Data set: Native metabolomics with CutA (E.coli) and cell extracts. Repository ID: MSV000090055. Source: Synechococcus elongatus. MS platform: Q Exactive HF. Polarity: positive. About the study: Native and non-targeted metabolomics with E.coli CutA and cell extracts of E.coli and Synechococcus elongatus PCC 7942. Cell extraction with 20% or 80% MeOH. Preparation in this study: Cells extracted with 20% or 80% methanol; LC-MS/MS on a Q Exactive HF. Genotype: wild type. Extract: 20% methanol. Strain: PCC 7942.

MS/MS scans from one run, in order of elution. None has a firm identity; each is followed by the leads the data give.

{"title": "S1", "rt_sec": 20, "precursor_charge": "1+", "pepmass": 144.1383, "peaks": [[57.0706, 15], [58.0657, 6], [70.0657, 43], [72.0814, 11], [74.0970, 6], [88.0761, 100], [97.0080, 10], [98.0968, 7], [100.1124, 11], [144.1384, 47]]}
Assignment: C8H18NO+; most likely C8H17NO as [M+H]+. No structure assigned.
Annotated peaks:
m/z 144.1384 precursor
m/z 100.1124 C6H14N+ loss of C2H4O
m/z 98.0968 C6H12N+ loss of C2H6O
m/z 88.0761 C4H10NO+ loss of C4H8
m/z 74.0970 C4H12N+ loss of C4H6O
m/z 72.0814 C4H10N+ loss of C4H8O
m/z 70.0657 C4H8N+ loss of C4H10O
m/z 58.0657 C3H8N+ loss of C5H10O
m/z 57.0706 C4H9+ loss of C4H9NO

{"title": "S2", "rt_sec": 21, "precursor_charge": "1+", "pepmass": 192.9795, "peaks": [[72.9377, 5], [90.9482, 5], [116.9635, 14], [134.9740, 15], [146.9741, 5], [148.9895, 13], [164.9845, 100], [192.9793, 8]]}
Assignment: Reads as inorganic or metal-containing ion.

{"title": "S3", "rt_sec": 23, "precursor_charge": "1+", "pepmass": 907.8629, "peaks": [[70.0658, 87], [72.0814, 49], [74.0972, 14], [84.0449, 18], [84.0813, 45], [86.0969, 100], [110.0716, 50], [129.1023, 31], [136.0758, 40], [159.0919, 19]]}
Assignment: Fragments with one fitting formula: 159.0919 C10H11N2+, 136.0758 C8H10NO+, 129.1023 C6H13N2O+, 110.0716 C5H8N3+, 86.0969 C5H12N+, 84.0813 C5H10N+, 84.0449 C4H6NO+. Commonly read as 159.0919 (tryptophan immonium), 136.0758 (tyrosine immonium), 110.0716 (histidine immonium), though other structures fit. Formula: undetermined. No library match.

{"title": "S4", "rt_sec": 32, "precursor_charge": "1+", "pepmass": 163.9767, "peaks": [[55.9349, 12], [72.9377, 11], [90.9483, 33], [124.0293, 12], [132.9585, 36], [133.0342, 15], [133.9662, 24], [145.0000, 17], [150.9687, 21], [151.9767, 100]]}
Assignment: Reads as inorganic or metal-containing ion.

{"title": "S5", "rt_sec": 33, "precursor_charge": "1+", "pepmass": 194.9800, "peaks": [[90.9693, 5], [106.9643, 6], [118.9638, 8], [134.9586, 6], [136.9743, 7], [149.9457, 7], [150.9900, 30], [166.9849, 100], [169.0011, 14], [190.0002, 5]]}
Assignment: Reads as inorganic or metal-containing ion.

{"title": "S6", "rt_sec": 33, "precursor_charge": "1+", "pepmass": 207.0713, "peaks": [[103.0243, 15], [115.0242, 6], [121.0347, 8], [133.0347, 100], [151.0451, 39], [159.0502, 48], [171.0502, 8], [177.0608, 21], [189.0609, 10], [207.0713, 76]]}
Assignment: Neutral losses: H2O to 189.0609, CH2O to 177.0608. Formula: undetermined. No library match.

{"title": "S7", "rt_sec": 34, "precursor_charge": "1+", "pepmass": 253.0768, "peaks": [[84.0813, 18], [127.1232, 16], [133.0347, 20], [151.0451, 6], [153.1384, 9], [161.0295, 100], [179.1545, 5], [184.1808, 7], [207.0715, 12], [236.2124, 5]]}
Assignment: Neutral losses: CH2O2 to 207.0715. Fragments with one fitting formula: 84.0813 C5H10N+. Commonly read as 84.0813 (lysine or pipecolate immonium), though other structures fit. Formula: undetermined. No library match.

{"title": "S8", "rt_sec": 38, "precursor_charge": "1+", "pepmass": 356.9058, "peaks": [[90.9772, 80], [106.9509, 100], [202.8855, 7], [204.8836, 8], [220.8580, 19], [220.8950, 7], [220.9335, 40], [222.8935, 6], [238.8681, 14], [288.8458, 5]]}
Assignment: Reads as inorganic or metal-containing ion.

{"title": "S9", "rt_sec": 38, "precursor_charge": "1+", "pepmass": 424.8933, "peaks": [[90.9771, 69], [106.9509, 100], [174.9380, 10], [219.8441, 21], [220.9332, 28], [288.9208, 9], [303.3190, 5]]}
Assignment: Reads as inorganic or metal-containing ion.

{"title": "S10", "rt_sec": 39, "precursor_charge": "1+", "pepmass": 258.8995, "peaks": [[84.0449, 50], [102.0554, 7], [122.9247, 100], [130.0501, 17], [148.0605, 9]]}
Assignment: Formula: undetermined. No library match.

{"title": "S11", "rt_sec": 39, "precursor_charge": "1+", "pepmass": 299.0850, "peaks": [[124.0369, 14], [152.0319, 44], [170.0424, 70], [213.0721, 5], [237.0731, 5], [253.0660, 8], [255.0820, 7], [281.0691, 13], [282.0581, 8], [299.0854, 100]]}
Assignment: [M+Na]+ of C10H16N2O7; best candidate, uncertain: .gamma.-Glutamyl-L-glutamic Acid, NC(CCC(=O)NC(CCC(=O)O)C(=O)O)C(=O)O.
Annotated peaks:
m/z 299.0854 precursor
m/z 282.0581 C10H13NNaO7+ loss of NH3
m/z 213.0721 C5H13N2O7+ loss of C5H3Na
m/z 170.0424 C5H9NNaO4+
m/z 152.0319 C5H7NNaO3+
m/z 124.0369 C4H7NNaO2+
Possible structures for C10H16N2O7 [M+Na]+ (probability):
.gamma.-Glutamyl-L-glutamic Acid, NC(CCC(=O)NC(CCC(=O)O)C(=O)O)C(=O)O (0.65)
Glu-glu, NC(CCC(=O)O)C(=O)NC(CCC(=O)O)C(=O)O (0.23)
other (0.12)

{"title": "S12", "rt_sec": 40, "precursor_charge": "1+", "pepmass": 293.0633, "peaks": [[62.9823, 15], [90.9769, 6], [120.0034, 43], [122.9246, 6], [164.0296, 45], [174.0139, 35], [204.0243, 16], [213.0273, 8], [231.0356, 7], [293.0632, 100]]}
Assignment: Candidate ion formulas, none certain: C18H13O2S+ 0.24. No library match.

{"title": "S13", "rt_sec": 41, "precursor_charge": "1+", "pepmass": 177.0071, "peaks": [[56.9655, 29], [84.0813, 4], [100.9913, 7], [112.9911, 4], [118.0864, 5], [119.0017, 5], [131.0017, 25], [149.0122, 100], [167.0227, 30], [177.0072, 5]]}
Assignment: Reads as calcium adduct ion (CaC4H9O5+).

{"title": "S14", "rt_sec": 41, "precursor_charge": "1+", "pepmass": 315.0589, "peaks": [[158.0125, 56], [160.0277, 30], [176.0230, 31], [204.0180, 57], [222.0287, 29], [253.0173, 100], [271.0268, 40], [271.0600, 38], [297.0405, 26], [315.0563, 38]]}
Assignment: Composition C8H16N2O9P+; not identified further. This scan alone may not settle the call.

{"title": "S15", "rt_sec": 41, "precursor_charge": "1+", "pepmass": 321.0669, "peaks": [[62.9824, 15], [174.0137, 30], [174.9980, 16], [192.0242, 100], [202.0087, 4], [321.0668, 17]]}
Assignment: Neutral losses: C5H7NO3 to 192.0242. Candidate ion formulas, none certain: C12H18ClN2O4S+ 0.15. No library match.

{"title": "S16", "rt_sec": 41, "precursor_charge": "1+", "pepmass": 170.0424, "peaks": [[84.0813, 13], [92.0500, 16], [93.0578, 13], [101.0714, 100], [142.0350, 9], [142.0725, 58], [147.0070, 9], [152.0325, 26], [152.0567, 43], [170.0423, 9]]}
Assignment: Composition C5H9NNaO4+; not identified further. May be an in-source fragment. Some main peaks are unassigned, so the spectrum may be mixed.

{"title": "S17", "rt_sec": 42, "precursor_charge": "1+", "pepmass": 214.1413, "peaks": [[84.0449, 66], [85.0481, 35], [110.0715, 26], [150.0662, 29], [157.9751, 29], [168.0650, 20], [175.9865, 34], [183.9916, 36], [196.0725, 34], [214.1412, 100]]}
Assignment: Formula: undetermined. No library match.

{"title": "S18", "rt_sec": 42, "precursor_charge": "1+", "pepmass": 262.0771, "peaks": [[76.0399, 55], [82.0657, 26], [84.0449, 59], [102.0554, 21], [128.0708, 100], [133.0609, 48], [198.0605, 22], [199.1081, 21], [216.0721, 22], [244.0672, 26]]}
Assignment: Neutral losses: H2O to 244.0672, CH2O2 to 216.0721, CH2O2 + H2O to 198.0605. Formula: undetermined. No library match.

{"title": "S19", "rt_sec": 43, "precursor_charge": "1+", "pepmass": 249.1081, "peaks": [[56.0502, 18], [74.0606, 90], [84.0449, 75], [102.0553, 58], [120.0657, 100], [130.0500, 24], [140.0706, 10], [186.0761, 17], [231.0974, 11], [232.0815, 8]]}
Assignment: [M+H]+ of C9H16N2O6, probably gamma-glutamylthreonine, CC(O)C(NC(=O)CCC(N)C(=O)O)C(=O)O. Class: Carboxylic acids and derivatives.
Annotated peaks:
m/z 232.0815 C9H14NO6+ loss of NH3
m/z 231.0974 C9H15N2O5+ loss of H2O
m/z 186.0761 C8H12NO4+ loss of CH5NO2
m/z 140.0706 C7H10NO2+
m/z 130.0500 C5H8NO3+ (piece *C(=O)CCC(N)C(=O)O)
m/z 120.0657 C4H10NO3+ (piece *NC(C(=O)O)C(C)O)
m/z 102.0553 C4H8NO2+ (piece *CCC(N)C(=O)O)
m/z 84.0449 C4H6NO+
m/z 74.0606 C3H8NO+
m/z 56.0502 C3H6N+
Possible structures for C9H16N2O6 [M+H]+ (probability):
gamma-glutamylthreonine, CC(O)C(NC(=O)CCC(N)C(=O)O)C(=O)O (0.77)
other (0.23)

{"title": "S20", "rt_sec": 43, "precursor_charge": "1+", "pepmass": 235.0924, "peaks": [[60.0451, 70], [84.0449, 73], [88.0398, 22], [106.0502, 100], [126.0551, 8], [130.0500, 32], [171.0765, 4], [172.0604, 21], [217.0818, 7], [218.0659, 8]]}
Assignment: Tentatively H-glu-ser-oh, NC(CCC(=O)O)C(=O)NC(CO)C(=O)O or a related isomer (C8H14N2O6, [M+H]+). Class: Carboxylic acids and derivatives.
Annotated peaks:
m/z 218.0659 C8H12NO6+ loss of NH3
m/z 217.0818 C8H13N2O5+ loss of H2O
m/z 172.0604 C7H10NO4+ loss of CH5NO2
m/z 171.0765 C7H11N2O3+ loss of CH2O2 + H2O
m/z 130.0500 C5H8NO3+
m/z 126.0551 C6H8NO2+
m/z 106.0502 C3H8NO3+
m/z 88.0398 C3H6NO2+
m/z 84.0449 C4H6NO+
m/z 60.0451 C2H6NO+
Possible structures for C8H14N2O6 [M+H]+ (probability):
H-glu-ser-oh, NC(CCC(=O)O)C(=O)NC(CO)C(=O)O (0.68)
NC(CCC(=O)NC(CO)C(=O)O)C(=O)O (0.03)
other (0.29)

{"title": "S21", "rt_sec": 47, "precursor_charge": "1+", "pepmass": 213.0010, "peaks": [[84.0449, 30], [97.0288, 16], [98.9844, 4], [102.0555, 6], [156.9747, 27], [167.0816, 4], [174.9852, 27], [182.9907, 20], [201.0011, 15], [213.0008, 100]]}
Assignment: Neutral losses: CH2O to 182.9907. Formula: undetermined. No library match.

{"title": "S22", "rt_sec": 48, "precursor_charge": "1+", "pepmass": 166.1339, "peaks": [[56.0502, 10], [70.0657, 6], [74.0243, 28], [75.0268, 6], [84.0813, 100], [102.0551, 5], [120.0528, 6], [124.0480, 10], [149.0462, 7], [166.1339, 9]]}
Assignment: C9H16N3+; most likely C9H15N3 as [M+H]+. No structure assigned.
Annotated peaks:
m/z 166.1339 precursor
m/z 84.0813 C5H10N+ loss of C4H6N2
m/z 70.0657 C4H8N+ loss of C5H8N2
m/z 56.0502 C3H6N+

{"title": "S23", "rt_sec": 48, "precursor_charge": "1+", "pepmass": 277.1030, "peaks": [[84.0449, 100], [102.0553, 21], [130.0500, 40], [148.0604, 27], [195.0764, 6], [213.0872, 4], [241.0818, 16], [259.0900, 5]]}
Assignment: Tentatively Glu-glu, NC(CCC(=O)O)C(=O)NC(CCC(=O)O)C(=O)O or a related isomer (C10H16N2O7, [M+H]+). Class: Carboxylic acids and derivatives.
Annotated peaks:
m/z 241.0818 C10H13N2O5+ loss of 2 H2O
m/z 213.0872 C9H13N2O4+ loss of CH2O2 + H2O
m/z 195.0764 C9H11N2O3+ loss of CH6O4
m/z 148.0604 C5H10NO4+
m/z 130.0500 C5H8NO3+
m/z 102.0553 C4H8NO2+
m/z 84.0449 C4H6NO+
Possible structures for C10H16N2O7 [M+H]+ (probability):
Glu-glu, NC(CCC(=O)O)C(=O)NC(CCC(=O)O)C(=O)O (0.51)
.gamma.-Glutamyl-L-glutamic Acid, NC(CCC(=O)NC(CCC(=O)O)C(=O)O)C(=O)O (0.07)
other (0.42)

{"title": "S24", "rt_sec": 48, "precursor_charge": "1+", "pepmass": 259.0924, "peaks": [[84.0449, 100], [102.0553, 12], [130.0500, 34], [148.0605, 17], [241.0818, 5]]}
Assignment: Tentatively Glu-glu, NC(CCC(=O)O)C(=O)NC(CCC(=O)O)C(=O)O or a related isomer (C10H16N2O7, [M+H-H2O]+). Class: Carboxylic acids and derivatives.
Annotated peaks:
m/z 241.0818 C10H13N2O5+ loss of H2O
m/z 148.0605 C5H10NO4+
m/z 130.0500 C5H8NO3+
m/z 102.0553 C4H8NO2+
m/z 84.0449 C4H6NO+
Possible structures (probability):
Glu-glu, NC(CCC(=O)O)C(=O)NC(CCC(=O)O)C(=O)O as [M+H-H2O]+ (0.54)
PyroGlu-Glu, O=C(O)CCC(NC(=O)C1CCC(=O)N1)C(=O)O as [M+H]+ (0.17)
.gamma.-Glutamyl-L-glutamic Acid, NC(CCC(=O)NC(CCC(=O)O)C(=O)O)C(=O)O as [M+H-H2O]+ (0.08)
other (0.21)

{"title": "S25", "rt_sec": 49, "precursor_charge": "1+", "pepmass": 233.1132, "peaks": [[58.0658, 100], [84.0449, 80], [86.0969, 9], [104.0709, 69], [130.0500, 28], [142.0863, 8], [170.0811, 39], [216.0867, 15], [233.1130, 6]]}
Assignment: [M+H]+ of C9H16N2O5, probably gamma-Glutamyl-2-aminobutyric acid, CCC(NC(=O)CCC(N)C(=O)O)C(=O)O. Class: Carboxylic acids and derivatives.
Annotated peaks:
m/z 233.1130 precursor
m/z 216.0867 C9H14NO5+ loss of NH3
m/z 170.0811 C8H12NO3+ loss of CH5NO2
m/z 142.0863 C7H12NO2+ loss of C2H5NO3
m/z 130.0500 C5H8NO3+
m/z 104.0709 C4H10NO2+
m/z 86.0969 C5H12N+
m/z 84.0449 C4H6NO+
m/z 58.0658 C3H8N+
Possible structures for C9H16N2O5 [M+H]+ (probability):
gamma-Glutamyl-2-aminobutyric acid, CCC(NC(=O)CCC(N)C(=O)O)C(=O)O (0.83)
other (0.17)

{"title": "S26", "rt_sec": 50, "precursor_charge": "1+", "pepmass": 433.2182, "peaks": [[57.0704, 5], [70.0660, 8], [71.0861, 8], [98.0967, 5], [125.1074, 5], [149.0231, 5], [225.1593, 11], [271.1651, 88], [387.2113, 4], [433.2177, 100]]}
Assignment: Tentative composition C19H33N2O9+.
Annotated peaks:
m/z 433.2177 precursor
m/z 271.1651 C13H23N2O4+
m/z 225.1593 C12H21N2O2+
m/z 149.0231 C8H5O3+
m/z 125.1074 C7H13N2+
m/z 98.0967 C6H12N+
m/z 71.0861 C5H11+
m/z 70.0660 C4H8N+
m/z 57.0704 C4H9+

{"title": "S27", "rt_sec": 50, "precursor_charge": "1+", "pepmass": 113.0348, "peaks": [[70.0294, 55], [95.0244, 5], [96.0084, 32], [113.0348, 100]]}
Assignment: [M+H]+ of C4H4N2O2; probably Uracil, O=c1cc[nH]c(=O)[nH]1 or a near isomer. Class: Diazines.
Annotated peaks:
m/z 113.0348 precursor
m/z 96.0084 C4H2NO2+ loss of NH3
m/z 95.0244 C4H3N2O+ loss of H2O
m/z 70.0294 C3H4NO+ loss of HNCO
Possible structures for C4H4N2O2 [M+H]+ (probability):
Uracil, O=c1cc[nH]c(=O)[nH]1 (0.27)
other (0.73)

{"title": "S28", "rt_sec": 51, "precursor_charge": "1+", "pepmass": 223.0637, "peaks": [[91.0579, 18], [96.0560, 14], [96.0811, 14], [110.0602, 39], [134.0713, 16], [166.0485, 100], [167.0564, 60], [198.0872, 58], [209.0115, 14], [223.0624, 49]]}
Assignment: Fragments with one fitting formula: 134.0713 C7H8N3+, 110.0602 C6H8NO+, 96.0811 C6H10N+, 96.0560 C4H6N3+. Formula: undetermined. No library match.

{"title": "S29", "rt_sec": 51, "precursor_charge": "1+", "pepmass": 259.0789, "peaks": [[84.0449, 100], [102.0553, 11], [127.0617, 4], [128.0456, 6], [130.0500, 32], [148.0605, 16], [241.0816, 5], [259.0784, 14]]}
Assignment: Composition C9H16NaO7+; not identified further. Another ion of the same compound would help confirm this. Some main peaks are unassigned, so the spectrum may be mixed.

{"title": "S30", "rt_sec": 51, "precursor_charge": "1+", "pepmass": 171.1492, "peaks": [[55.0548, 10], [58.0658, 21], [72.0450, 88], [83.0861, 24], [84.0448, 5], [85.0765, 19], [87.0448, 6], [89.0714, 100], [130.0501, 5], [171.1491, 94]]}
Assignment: C9H19N2O+; most likely C9H18N2O as [M+H]+. No structure assigned.
Annotated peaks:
m/z 171.1491 precursor
m/z 89.0714 C3H9N2O+ loss of C6H10
m/z 85.0765 C4H9N2+ loss of C5H10O
m/z 84.0448 C4H6NO+ loss of C5H13N
m/z 83.0861 C6H11+ loss of C3H8N2O
m/z 72.0450 C3H6NO+ loss of C6H13N
m/z 58.0658 C3H8N+
m/z 55.0548 C4H7+
Possible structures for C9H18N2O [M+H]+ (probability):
3-Cyclohexyl-1,1-dimethylurea, CN(C)C(=O)NC1CCCCC1 (0.27)
other (0.73)
